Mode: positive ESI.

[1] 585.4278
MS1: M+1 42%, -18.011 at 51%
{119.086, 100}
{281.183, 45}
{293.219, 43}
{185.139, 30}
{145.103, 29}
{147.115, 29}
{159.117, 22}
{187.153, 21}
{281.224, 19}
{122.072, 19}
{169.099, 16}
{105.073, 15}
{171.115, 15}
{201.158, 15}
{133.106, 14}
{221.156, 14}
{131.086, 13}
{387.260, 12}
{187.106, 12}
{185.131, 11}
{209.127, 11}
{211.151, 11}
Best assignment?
The ion is C40H57O3+. Some main peaks are unassigned, so the spectrum may be mixed. RT 3.1 min. Collision energy 20.

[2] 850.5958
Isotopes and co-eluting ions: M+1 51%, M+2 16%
{184.073, 100} [C5H15NO4P+]
{850.593, 27} [C48H85NO9P+ (precursor)]
{185.080, 6} [C9H13O4+]
Identity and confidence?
Likely the lipid PC 40:6;O (C48H84NO9P, [M+H]+). RT 3.1 min. Collision energy 20.

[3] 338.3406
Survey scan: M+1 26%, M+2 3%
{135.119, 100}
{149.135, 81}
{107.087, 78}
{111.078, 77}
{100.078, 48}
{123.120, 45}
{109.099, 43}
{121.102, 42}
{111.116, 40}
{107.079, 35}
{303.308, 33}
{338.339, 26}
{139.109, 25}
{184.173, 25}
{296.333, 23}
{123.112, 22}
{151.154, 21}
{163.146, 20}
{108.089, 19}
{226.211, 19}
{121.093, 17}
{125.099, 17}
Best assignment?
The ion is C22H44NO+. This scan alone may not settle the call. Some main peaks are unassigned, so the spectrum may be mixed. RT 3.3 min. Collision energy 20.

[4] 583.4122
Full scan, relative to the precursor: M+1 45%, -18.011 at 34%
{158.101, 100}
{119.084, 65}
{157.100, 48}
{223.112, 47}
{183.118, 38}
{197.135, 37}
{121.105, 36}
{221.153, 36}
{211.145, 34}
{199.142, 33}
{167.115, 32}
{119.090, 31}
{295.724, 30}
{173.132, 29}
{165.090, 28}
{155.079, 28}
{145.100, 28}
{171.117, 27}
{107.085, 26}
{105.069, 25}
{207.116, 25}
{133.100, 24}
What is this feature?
Ion formula probably C40H55O3+. Some main peaks are unassigned, so the spectrum may be mixed. RT 2.5 min. Collision energy 20.

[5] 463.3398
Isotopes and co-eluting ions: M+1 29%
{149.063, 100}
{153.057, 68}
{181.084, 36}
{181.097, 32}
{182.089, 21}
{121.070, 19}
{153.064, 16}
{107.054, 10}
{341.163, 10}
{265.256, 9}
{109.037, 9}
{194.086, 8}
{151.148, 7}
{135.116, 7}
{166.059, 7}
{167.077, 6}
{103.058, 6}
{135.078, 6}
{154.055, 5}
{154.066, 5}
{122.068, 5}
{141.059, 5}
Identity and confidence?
Ion formula probably C28H47O5+. This scan alone may not settle the call. Some main peaks are unassigned, so the spectrum may be mixed. RT 2.7 min. Collision energy 20.

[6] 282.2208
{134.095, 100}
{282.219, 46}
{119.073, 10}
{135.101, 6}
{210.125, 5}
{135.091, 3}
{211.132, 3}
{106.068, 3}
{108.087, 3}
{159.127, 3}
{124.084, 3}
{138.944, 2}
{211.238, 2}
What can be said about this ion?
Ion formula probably C20H28N+. This scan alone may not settle the call. Some main peaks are unassigned, so the spectrum may be mixed. RT 2.6 min. Collision energy 20.

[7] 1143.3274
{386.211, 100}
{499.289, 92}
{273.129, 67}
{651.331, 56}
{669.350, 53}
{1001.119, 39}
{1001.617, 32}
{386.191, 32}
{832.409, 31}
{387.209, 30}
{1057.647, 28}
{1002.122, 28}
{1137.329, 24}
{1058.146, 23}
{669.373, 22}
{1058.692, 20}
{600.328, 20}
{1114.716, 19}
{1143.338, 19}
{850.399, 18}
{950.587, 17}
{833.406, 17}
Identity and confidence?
Reads as multiply charged ion. Another ion of the same compound would help confirm this. The spectrum may be mixed. RT 2.8 min. Collision energy 20.

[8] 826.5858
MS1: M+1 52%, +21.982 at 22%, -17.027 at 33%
{184.073, 100} [C5H15NO4P+]
{184.053, 5}
{339.281, 4}
{185.078, 4}
{184.122, 2}
Annotation?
Likely the lipid PC 38:4;O (C46H84NO9P, [M+H]+). RT 3.2 min. Collision energy 20.

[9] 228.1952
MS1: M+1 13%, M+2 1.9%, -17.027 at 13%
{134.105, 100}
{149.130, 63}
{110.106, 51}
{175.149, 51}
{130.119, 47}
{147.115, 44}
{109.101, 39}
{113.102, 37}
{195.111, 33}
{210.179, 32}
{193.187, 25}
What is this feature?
Ion formula probably C13H26NO2+. Some main peaks are unassigned, so the spectrum may be mixed. RT 2.7 min. Collision energy 20.

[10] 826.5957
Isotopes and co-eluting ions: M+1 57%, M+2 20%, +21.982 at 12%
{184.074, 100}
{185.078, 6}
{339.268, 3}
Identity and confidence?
Likely formula C46H84NO9P ([M+H]+, ion C46H85NO9P+). RT 3.2 min. Collision energy 20.

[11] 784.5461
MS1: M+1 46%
{643.528, 100} [C41H71O5+]
{387.291, 57} [C25H39O3+]
{644.532, 51}
{331.265, 24} [C22H35O2+]
{388.293, 15}
{645.526, 11}
{289.217, 8} [C19H29O2+]
{178.171, 7}
{175.144, 7}
{332.266, 6}
{369.280, 6} [C25H37O2+]
{149.134, 4}
{349.275, 4}
{741.484, 3}
{271.193, 3}
{389.298, 3}
{313.204, 3}
{205.152, 3}
{272.203, 3}
{387.260, 3}
{646.532, 3}
{575.468, 3}
Which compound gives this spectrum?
Ion formula probably C43H79NO9P+. RT 3.2 min. Collision energy 20.

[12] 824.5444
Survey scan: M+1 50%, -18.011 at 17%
{335.255, 100}
{611.464, 50}
{336.265, 35} [C17H39NO3P+]
{529.390, 32}
{612.465, 27}
{259.210, 27}
{333.238, 25}
{530.384, 19}
{109.101, 19} [C8H13+]
{107.088, 19}
{349.241, 18}
{121.102, 17} [C9H13+]
{173.137, 15}
{251.167, 14}
{609.445, 14}
{159.118, 13} [C12H15+]
{145.103, 12}
{147.115, 11}
{149.132, 11} [C11H17+]
{261.217, 11}
{275.199, 11} [C18H27O2+]
{241.189, 11}
What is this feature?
Ion formula probably C45H79NO10P+. Another ion of the same compound would help confirm this. RT 2.9 min. Collision energy 20.

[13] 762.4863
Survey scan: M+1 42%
{277.182, 100}
{589.442, 69}
{621.474, 53} [C37H65O7+]
{622.470, 45} [C36H64NO7+]
{590.449, 31} [C32H65NO6P+]
{278.185, 29}
{621.447, 25} [C33H66O8P+]
{622.679, 25}
{730.461, 20} [C38H69NO10P+]
{249.188, 17}
{137.062, 15}
{421.769, 12}
{631.213, 9}
{241.154, 9} [C10H26O4P+]
{282.289, 9}
{277.146, 7}
{137.052, 5}
{623.475, 5}
{179.115, 4}
{751.788, 4}
{135.119, 4}
{221.190, 4}
Identity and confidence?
A weak lead: PE 34:3;O3, C39H72NO11P, [M+H]+. RT 2.8 min. Collision energy 20.

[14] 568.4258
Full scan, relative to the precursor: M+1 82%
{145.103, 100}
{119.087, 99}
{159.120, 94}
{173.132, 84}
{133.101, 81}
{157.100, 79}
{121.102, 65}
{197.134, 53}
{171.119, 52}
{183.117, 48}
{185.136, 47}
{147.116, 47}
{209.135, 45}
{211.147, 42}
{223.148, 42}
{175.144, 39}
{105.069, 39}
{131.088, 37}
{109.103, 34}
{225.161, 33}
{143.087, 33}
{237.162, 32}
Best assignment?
Ion formula probably C40H55O2+. The selected precursor is its M+1 isotope peak. RT 3.5 min. Collision energy 20.

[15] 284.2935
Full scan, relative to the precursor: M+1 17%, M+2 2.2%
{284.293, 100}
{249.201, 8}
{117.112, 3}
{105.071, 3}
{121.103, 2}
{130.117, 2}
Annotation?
Ion formula probably C18H38NO+. RT 2.8 min. Collision energy 20.

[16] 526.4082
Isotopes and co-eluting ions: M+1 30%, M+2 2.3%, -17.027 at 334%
{149.058, 100}
{181.085, 93} [C10H13O3+]
{153.053, 60} [C8H9O3+]
{199.097, 25} [C10H15O4+]
{149.067, 19}
{121.069, 11}
{311.289, 8}
{201.104, 7}
{150.053, 6}
{107.050, 4} [C7H7O+]
{182.095, 4}
{148.045, 4}
{199.036, 3}
{147.049, 3}
{147.037, 3}
{276.287, 3}
{505.238, 3}
{150.062, 3}
{154.046, 3}
{276.267, 3}
{121.981, 2}
{181.057, 2}
What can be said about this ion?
Likely formula C30H52O6 ([M+NH4]+, ion C30H56NO6+). Another ion of the same compound would help confirm this. RT 3.1 min. Collision energy 20.

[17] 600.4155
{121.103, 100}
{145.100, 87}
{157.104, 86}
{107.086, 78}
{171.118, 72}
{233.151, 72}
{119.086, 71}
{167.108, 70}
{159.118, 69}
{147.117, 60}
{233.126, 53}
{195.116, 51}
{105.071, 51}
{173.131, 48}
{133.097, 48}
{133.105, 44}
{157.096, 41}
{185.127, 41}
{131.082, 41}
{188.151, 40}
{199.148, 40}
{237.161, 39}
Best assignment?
Fragments with one fitting formula: 147.117 C11H15+, 119.086 C9H11+, 107.086 C8H11+. RT 2.6 min. Collision energy 20.

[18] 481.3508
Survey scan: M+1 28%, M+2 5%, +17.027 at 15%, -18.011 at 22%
{149.061, 100} [C9H9O2+]
{153.055, 71} [C8H9O3+]
{181.088, 50}
{121.067, 22}
{199.097, 14} [C10H15O4+]
{150.064, 9}
{154.060, 7}
{199.089, 6}
{135.119, 5}
{121.102, 4} [C9H13+]
{247.246, 4}
{182.094, 4}
{121.058, 4}
{167.075, 4}
{107.086, 4}
{149.131, 4}
{265.255, 4}
{182.083, 4}
{135.082, 3}
{200.100, 3}
{178.165, 3}
{103.058, 3}
Best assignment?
Ion formula probably C28H49O6+. Another ion of the same compound would help confirm this. RT 2.7 min. Collision energy 20.

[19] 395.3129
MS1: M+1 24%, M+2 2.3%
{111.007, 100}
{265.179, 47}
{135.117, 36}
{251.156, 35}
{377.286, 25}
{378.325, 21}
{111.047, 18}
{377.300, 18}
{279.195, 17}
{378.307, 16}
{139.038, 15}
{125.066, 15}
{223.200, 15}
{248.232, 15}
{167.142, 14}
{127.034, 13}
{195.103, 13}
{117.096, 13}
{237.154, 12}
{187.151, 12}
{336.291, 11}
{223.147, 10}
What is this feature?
Ion formula probably C24H43O4+. This scan alone may not settle the call. RT 3.0 min. Collision energy 20.

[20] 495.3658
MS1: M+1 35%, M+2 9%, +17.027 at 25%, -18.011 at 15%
{149.061, 100} [C9H9O2+]
{181.087, 92} [C10H13O3+]
{149.049, 73}
{153.056, 70} [C8H9O3+]
{199.104, 38}
{150.061, 26}
{181.078, 26}
{121.066, 23} [C8H9O+]
{285.134, 18} [C14H21O6+]
{195.106, 13}
{135.080, 12} [C9H11O+]
{167.071, 12} [C9H11O3+]
{123.116, 11} [C9H15+]
{107.051, 10}
{182.088, 10}
{121.107, 10}
{182.097, 9}
{200.098, 9}
{103.062, 8}
{121.072, 8}
{107.090, 8}
{181.036, 6}
Identity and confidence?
Ion formula probably C29H51O6+. RT 2.9 min. Collision energy 20.
Ranked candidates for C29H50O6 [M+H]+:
CCCCCCCC(C)CCCCCCCC(O)CC(=O)OCCCc1cc(O)c(O)c(OC)c1, p=21%
CCCCCCC(C)CCCCCCCC(O)CC(=O)OCCCc1cc(O)c(OC)c(OC)c1, p=4%
other, p=75%

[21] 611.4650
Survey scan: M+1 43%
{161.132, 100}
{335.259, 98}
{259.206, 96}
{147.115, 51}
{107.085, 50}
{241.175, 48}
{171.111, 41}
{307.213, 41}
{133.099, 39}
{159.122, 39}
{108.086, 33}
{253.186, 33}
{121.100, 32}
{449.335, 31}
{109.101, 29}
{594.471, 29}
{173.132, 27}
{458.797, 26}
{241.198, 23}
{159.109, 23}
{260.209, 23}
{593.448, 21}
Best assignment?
Ion formula probably C39H63O5+. RT 3.0 min. Collision energy 20.

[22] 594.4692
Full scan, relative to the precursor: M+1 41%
{397.380, 100} [C29H49+]
{398.386, 36}
{147.117, 14} [C11H15+]
{135.119, 9}
{215.182, 8}
{109.104, 7}
{175.139, 7}
{161.137, 6}
{133.105, 6}
{149.128, 6}
{189.169, 6}
{399.400, 5} [C29H51+]
{121.099, 4}
{257.228, 4} [C19H29+]
{201.165, 4}
{243.215, 4}
{123.120, 3}
{261.260, 3}
{163.146, 3}
{123.111, 3}
{193.195, 3}
{123.102, 3}
Identity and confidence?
Likely formula C35H60O6 ([M+NH4]+, ion C35H64NO6+). Class: Steroids and steroid derivatives. RT 3.4 min. Collision energy 20.

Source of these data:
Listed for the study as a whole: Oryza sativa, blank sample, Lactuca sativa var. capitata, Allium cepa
Instrument: Waters Xevo G2 Q-Tof
Sample metadata: growth med: soil (promix and vermiculite); tissue: leaf, stem; cultivar: Fresh orange
Title: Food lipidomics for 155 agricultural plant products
